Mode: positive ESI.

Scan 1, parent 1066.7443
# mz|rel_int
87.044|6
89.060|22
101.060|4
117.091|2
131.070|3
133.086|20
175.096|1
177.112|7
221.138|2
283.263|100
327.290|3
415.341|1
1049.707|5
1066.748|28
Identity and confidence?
Low-mass fragments fit 89.060 C4H9O2+, 87.044 C4H7O2+. Observed at 8.1 min.

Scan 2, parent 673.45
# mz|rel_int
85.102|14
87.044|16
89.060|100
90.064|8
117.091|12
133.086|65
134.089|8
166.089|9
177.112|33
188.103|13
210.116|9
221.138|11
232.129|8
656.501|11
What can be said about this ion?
Low-mass fragments fit 117.091 C6H13O2+, 89.060 C4H9O2+, 87.044 C4H7O2+, 85.102 C6H13+. Observed at 8.0 min.

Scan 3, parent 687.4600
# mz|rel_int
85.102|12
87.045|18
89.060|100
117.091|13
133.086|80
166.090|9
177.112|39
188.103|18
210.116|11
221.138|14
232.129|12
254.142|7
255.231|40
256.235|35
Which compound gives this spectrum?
Low-mass fragments fit 117.091 C6H13O2+, 89.060 C4H9O2+, 87.045 C4H7O2+, 85.102 C6H13+. Observed at 8.0 min.

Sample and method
Organism: Homo sapiens
Instrument: Q Exactive
Study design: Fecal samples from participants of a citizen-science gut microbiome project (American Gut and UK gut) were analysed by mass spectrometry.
Method: Q Exactive
Material: feces
Data set: AMG SeedGrant
Tags: fecal, American gut, uk gut
